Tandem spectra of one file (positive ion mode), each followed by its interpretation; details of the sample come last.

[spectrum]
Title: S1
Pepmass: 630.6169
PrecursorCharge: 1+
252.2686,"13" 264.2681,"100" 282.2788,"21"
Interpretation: Fragment formulas: 282.2788 C18H36NO+, 264.2681 C18H34N+, 252.2686 C17H34N+. Tentatively the lipid Cer 42:2;O2 (C42H81NO3, [M+H-H2O]+). Confidence 0.67. Eluted at 24.5 min.

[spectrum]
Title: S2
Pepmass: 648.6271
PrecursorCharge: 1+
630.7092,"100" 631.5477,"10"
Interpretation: Tentative composition C42H82NO3+. This ion alone may not settle the call. Some main peaks are unassigned, so the spectrum may be mixed. Eluted at 24.5 min.

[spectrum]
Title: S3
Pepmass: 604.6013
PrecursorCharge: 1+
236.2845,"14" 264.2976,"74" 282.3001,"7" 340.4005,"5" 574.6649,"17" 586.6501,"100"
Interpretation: Ion formula C40H78NO2+; adduct and structure open. This scan alone may not settle the call. Some main peaks are unassigned, so the spectrum may be mixed. Eluted at 24.5 min.

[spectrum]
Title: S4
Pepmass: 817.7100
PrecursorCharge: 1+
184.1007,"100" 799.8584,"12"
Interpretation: Tentative composition C47H98N2O6P+. This scan alone may not settle the call. Confidence 0.69. Eluted at 24.6 min.

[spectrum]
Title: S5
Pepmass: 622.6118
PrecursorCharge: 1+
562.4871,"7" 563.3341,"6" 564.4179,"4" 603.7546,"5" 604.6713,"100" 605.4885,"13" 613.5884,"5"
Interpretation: Tentative composition C40H80NO3+. This ion alone may not settle the call. Some main peaks are unassigned, so the spectrum may be mixed. Eluted at 24.6 min.

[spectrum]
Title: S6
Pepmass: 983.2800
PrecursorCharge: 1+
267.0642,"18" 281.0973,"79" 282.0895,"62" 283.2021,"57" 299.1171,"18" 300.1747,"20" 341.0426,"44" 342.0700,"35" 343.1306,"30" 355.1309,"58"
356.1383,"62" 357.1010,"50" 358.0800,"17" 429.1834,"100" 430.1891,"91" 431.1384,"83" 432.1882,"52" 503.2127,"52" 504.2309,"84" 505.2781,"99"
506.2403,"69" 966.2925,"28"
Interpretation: Tentative composition C43H52NO25+. What was isolated is the M+1 isotope of that ion. Confidence 0.72. Eluted at 24.7 min.

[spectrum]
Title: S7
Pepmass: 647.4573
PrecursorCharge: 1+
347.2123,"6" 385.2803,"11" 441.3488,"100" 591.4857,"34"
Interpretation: Likely formula C42H63O3P ([M+H]+, ion C42H64O3P+). Class: Benzene and substituted derivatives. This scan alone may not settle the call. Confidence 0.90. Eluted at 24.7 min.
Structure candidates for C42H63O3P [M+H]+, most likely first: Irgafos 168, CC(C)(C)c1ccc(OP(Oc2ccc(C(C)(C)C)cc2C(C)(C)C)Oc2ccc(C(C)(C)C)cc2C(C)(C)C)c(C(C)(C)C)c1 39%; tris(3,5-ditert-butylphenyl) phosphite, CC(C)(C)c1cc(OP(Oc2cc(C(C)(C)C)cc(C(C)(C)C)c2)Oc2cc(C(C)(C)C)cc(C(C)(C)C)c2)cc(C(C)(C)C)c1 3%; not listed 58%

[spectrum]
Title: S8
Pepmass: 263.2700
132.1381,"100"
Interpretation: Tentative composition C14H35N2O2+. Confidence 0.74. Eluted at 24.8 min.

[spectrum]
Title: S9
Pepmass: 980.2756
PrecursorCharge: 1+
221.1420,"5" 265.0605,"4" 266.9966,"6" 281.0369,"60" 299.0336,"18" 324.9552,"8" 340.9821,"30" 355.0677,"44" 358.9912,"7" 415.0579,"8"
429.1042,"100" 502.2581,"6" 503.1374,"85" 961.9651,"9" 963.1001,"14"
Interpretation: Likely formula C45H51NO22 ([M+Na]+, ion C45H51NNaO22+). This scan alone may not settle the call. Confidence 0.91. Eluted at 24.8 min.

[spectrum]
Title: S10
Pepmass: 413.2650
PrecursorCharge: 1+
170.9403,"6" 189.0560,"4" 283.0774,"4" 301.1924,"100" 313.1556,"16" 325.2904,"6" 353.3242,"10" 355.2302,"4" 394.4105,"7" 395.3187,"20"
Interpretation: Tentative composition C24H38NaO4+. This scan alone may not settle the call. Confidence 0.78. Eluted at 24.9 min.

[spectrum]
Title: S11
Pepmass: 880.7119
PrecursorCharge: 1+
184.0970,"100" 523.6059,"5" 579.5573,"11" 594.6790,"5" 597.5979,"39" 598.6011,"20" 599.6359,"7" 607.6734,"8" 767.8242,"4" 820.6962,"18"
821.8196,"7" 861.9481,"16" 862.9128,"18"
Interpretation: Likely the lipid PC O-44:4 (C52H98NO7P, [M+H]+). This scan alone may not settle the call. Confidence 0.75. Eluted at 24.9 min.

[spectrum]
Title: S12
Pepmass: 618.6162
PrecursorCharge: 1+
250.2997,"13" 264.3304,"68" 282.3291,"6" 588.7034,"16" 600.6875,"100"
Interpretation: Reads as inorganic or metal-containing ion. This scan alone may not settle the call. Confidence 0.78. Eluted at 25.0 min.

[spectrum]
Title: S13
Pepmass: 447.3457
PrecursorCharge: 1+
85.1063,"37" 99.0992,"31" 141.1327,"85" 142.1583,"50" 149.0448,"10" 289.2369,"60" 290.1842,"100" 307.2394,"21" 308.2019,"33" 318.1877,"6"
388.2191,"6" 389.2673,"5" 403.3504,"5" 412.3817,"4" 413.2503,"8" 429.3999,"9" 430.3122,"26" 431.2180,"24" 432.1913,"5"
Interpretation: Assigned ions: 389.2673 C24H37O4+, 289.2369 C16H33O4+. Tentative composition C28H47O4+. Some main peaks are unassigned, so the spectrum may be mixed. Eluted at 25.1 min.

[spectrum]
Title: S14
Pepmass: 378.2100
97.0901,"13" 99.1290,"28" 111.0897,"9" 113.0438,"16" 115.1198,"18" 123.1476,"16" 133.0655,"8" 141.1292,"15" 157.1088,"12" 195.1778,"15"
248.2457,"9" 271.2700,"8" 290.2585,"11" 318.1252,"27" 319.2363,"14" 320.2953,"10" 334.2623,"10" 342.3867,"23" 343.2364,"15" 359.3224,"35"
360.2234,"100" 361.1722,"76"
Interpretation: Tentative composition C17H32NO8+. This scan alone may not settle the call. Eluted at 25.1 min.

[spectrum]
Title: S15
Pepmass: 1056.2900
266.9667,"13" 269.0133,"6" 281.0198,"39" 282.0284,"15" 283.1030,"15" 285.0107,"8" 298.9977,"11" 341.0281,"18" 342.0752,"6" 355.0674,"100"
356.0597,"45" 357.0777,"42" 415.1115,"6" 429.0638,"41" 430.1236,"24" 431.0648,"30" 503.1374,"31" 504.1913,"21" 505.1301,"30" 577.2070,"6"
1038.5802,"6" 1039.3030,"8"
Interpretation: Reads as siloxane background ion. This scan alone may not settle the call. Confidence 0.93. Eluted at 25.1 min.

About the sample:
Organism or sample type: Homo sapiens
Instrument: LTQ Velos ETD
Sample: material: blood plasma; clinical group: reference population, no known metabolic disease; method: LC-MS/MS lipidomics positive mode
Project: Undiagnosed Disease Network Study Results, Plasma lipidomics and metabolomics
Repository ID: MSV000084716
